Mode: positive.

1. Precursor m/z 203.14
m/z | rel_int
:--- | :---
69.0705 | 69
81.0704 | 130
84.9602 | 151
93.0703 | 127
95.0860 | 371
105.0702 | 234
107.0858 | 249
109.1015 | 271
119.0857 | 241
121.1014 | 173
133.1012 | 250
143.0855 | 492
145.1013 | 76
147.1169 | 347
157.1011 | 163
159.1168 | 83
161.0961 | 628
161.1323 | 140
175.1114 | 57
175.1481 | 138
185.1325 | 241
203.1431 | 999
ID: Small ions: 161.1323 C12H17+, 159.1168 C12H15+, 157.1011 C12H13+, 147.1169 C11H15+, 145.1013 C11H13+, 143.0855 C11H11+, 133.1012 C10H13+, 109.1015 C8H13+, 107.0858 C8H11+, 95.0860 C7H11+, 93.0703 C7H9+, 81.0704 C6H9+, 69.0705 C5H9+. Observed at 5.4 min.

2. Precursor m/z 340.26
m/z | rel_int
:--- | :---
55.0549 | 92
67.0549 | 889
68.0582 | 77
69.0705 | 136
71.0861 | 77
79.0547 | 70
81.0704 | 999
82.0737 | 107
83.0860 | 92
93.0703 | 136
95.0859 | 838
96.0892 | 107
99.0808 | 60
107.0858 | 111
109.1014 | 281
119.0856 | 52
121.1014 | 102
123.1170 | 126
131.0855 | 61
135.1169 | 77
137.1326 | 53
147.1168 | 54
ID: Small ions: 147.1168 C11H15+, 137.1326 C10H17+, 135.1169 C10H15+, 131.0855 C10H11+, 123.1170 C9H15+, 119.0856 C9H11+, 109.1014 C8H13+, 107.0858 C8H11+, 99.0808 C6H11O+, 95.0859 C7H11+, 93.0703 C7H9+, 83.0860 C6H11+, 81.0704 C6H9+, 79.0547 C6H7+, 71.0861 C5H11+, 69.0705 C5H9+, 67.0549 C5H7+, 55.0549 C4H7+. Observed at 5.4 min.

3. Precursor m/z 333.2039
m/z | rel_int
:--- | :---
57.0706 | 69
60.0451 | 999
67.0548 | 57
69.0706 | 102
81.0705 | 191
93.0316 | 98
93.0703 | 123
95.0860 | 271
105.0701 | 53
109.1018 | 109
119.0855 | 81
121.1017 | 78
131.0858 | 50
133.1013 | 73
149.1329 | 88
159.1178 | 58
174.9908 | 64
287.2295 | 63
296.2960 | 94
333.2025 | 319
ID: Small ions: 149.1329 C11H17+, 133.1013 C10H13+, 131.0858 C10H11+, 119.0855 C9H11+, 109.1018 C8H13+, 105.0701 C8H9+, 95.0860 C7H11+, 93.0703 C7H9+, 81.0705 C6H9+, 69.0706 C5H9+, 67.0548 C5H7+, 60.0451 C2H6NO+, 57.0706 C4H9+. Observed at 5.4 min.

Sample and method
Sample origin: Euphorbiaceae
Mass spectrometer: Q-Exactive Plus
Preparation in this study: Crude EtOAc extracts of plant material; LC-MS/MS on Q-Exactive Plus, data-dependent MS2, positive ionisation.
Sample metadata: setting: New Caledonia; method: Q-Exactive Plus, ddMS2, positive mode; extract: ethyl acetate; material: plant crude extract
Study: New Caledonian Euphorbiaceae part2
